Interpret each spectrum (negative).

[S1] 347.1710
strong (>30%): 59.0137 [C2H3O2-] 129.0924 [C7H13O2-] 265.1471
medium (5-30%): 87.0088 [C3H3O3-] 57.0344 [C3H5O-] 232.9029 160.1933 246.7222 108.9441
-> Ion formula probably C16H27O8-. A better scan would help confirm this. Estimated probability 0.85. The spectrum may be mixed. It comes off at 1.0 min. CE 30.

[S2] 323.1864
strong (>30%): 59.0139 [C2H3O2-]
medium (5-30%): 243.6579 226.5974 150.4104
-> The ion is C18H27O5-. A better scan would help confirm this. Estimated probability 0.92. The spectrum may be mixed. It comes off at 1.0 min. CE 30.

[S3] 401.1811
strong (>30%): 59.0137 [C2H3O2-]
medium (5-30%): 94.0034 61.9679 131.0801
-> The ion is C19H29O9-. A better scan would help confirm this. Estimated probability 0.95. The spectrum may be mixed. It comes off at 1.0 min. CE 30.

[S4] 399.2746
strong (>30%): 59.0138 [C2H3O2-]
medium (5-30%): 87.0090 [C3H3O3-] 253.0737 158.2671 119.5981 103.6206
-> The ion is C22H39O6-. Estimated probability 0.91. The spectrum may be mixed. It comes off at 1.0 min. CE 30.

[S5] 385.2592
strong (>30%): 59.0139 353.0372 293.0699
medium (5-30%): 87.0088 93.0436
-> The ion is C21H37O6-. Much of the strong signal is not assigned to this ion. The spectrum may be mixed. It comes off at 1.0 min. CE 30.

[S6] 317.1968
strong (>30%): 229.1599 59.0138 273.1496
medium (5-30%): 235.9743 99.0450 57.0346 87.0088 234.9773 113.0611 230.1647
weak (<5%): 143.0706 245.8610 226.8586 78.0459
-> Ion formula probably C16H29O6-. The spectrum may be mixed. It comes off at 1.0 min. CE 30.

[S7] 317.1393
strong (>30%): 229.1597 [C16H21O- (loss of C2O4)] 59.0139 [C2H3O2-] 273.1502 [C17H21O3- (loss of CO2)]
medium (5-30%): 235.9753 99.0452 [C5H7O2-] 87.0088 [C3H3O3-] 97.0659 [C6H9O-]
weak (<5%): 57.0348 [C3H5O-] 141.0168 113.0614 [C6H9O2-] 230.1638 306.7310 170.9432
-> Ion formula probably C18H21O5-. Estimated probability 0.85. The spectrum may be mixed. It comes off at 1.0 min. CE 30.

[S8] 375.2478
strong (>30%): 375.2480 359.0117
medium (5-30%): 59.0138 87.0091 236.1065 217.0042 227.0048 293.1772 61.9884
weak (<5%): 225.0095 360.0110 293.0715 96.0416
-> No annotation. The spectrum may be mixed. It comes off at 1.0 min. CE 30.

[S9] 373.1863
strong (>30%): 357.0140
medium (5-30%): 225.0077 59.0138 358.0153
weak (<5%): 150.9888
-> Ion formula probably C18H29O8-. Another ion of the same compound would help confirm this. Much of the strong signal is not assigned to this ion. The spectrum may be mixed. It comes off at 1.0 min. CE 30.

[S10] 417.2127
strong (>30%): 59.0138 [C2H3O2-]
medium (5-30%): 81.3690 142.1464 149.0684 101.4543
-> Ion formula probably C20H33O9-. Estimated probability 0.62. The spectrum may be mixed. It comes off at 1.0 min. CE 30.

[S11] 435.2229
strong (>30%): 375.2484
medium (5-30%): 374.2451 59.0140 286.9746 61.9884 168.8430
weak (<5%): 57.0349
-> The ion is C20H35O10-. Another ion of the same compound would help confirm this. Much of the strong signal is not assigned to this ion. The spectrum may be mixed. It comes off at 1.0 min. CE 30.

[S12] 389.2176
strong (>30%): 59.0137 [C2H3O2-] 87.0087 [C3H3O3-]
medium (5-30%): 97.0662 [C6H9O-] 329.1602 [C16H25O7- (loss of C3H8O)] 349.3780 345.8452 312.3675 353.4348 375.2659 376.0180 160.0493
-> Ion formula probably C19H33O8-. A better scan would help confirm this. Estimated probability 0.88. The spectrum may be mixed. It comes off at 1.1 min. CE 30.

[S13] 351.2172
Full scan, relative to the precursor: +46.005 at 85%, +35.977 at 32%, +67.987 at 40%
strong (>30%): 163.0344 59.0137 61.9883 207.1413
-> Ion formula probably C20H31O5-. A better scan would help confirm this. Much of the strong signal is not assigned to this ion. It comes off at 1.1 min. CE 30.

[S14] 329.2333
strong (>30%): 59.0138 [C2H3O2-] 87.0087 [C3H3O3-]
medium (5-30%): 329.2329 [precursor] 143.0720 [C7H11O3-] 121.0919 82.0094 155.1712 78.0453 132.8638
-> The ion is C18H33O5-. A better scan would help confirm this. Estimated probability 0.97. The spectrum may be mixed. It comes off at 1.1 min. CE 30.

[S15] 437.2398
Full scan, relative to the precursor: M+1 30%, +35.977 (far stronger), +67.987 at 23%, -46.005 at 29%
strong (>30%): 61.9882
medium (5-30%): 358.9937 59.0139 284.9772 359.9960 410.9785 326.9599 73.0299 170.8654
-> Formula candidates: C21H33N4O6- 0.30. It comes off at 1.1 min. CE 30.

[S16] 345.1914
strong (>30%): 59.0139 [C2H3O2-] 87.0087 [C3H3O3-]
medium (5-30%): 97.0655 [C6H9O-] 198.9637 131.8425 86.9728
-> Ion formula probably C17H29O7-. Estimated probability 0.88. The spectrum may be mixed. It comes off at 1.1 min. CE 30.

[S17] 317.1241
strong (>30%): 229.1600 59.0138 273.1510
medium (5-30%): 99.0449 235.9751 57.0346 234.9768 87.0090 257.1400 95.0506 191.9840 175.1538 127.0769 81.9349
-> Ion formula probably C14H21O8-. A better scan would help confirm this. Much of the strong signal is not assigned to this ion. The spectrum may be mixed. It comes off at 1.1 min. CE 30.

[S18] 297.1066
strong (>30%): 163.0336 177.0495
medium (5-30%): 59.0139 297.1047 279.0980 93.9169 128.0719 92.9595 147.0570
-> Formula candidates: C17H17N2OS- 0.16. The spectrum may be mixed. It comes off at 1.1 min. CE 30.

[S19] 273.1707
strong (>30%): 213.0764 59.0138 [C2H3O2-] 87.0087 [C3H3O3-] 57.0346 [C3H5O-]
medium (5-30%): 113.0612 [C6H9O2-] 95.0657 229.1567 178.1613
-> Ion C14H25O5-, likely [M+HCOO]- of C13H24O3; structure open. Estimated probability 0.76. The spectrum may be mixed. It comes off at 1.1 min. CE 30.

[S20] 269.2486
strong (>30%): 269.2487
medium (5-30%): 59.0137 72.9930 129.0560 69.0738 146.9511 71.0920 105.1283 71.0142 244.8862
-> Ion formula probably C17H33O2-. A better scan would help confirm this. The spectrum may be mixed. It comes off at 1.1 min. CE 30.

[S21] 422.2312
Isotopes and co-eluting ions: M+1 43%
strong (>30%): 422.2309 [precursor]
medium (5-30%): 171.0063 [C3H8O6P-] 152.9967 [C3H6O5P-] 78.9591 [O3P-] 61.9880 348.1967
weak (<5%): 86.0262 79.9414
-> Ion formula probably C19H37NO7P-. Estimated probability 0.62. It comes off at 1.1 min. CE 30.

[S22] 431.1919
strong (>30%): 59.0139 [C2H3O2-] 87.0090 [C3H3O3-]
medium (5-30%): 171.1034 [C9H15O3-] 59.4989 89.1755
-> The ion is C20H31O10-. Estimated probability 0.97. The spectrum may be mixed. It comes off at 1.1 min. CE 30.

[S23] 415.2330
strong (>30%): 59.0138 [C2H3O2-]
medium (5-30%): 415.2331 [precursor] 143.0710 [C7H11O3-] 68.9939 255.8066 232.9988
-> Ion formula probably C21H35O8-. Estimated probability 0.76. The spectrum may be mixed. It comes off at 1.1 min. CE 30.

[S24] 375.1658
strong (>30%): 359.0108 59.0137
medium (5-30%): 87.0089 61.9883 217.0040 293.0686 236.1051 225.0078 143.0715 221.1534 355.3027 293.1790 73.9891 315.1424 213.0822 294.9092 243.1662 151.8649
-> Ion formula probably C17H27O9-. A better scan would help confirm this. The spectrum may be mixed. It comes off at 1.1 min. CE 30.

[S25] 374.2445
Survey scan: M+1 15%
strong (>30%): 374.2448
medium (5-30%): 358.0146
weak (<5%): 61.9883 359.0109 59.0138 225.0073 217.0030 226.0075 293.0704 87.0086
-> Likely magnesium adduct ion: MgC17H38N2O3S-. Estimated probability 0.55. It comes off at 1.1 min. CE 30.

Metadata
Sample origin: Caenorhabditis elegans
Mass spectrometer: Thermo Orbitrap ID-X Tribrid
Study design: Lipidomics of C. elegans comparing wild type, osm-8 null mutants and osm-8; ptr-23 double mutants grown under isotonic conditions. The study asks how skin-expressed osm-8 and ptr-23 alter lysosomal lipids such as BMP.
Sample metadata: material: whole worms (day 1 adults); method: negative mode lipidomics, C18; medium: NGM plates with OP50, 51 mM NaCl; time: day 1 adult; genotype: osm-8(dr170) mutant
Study: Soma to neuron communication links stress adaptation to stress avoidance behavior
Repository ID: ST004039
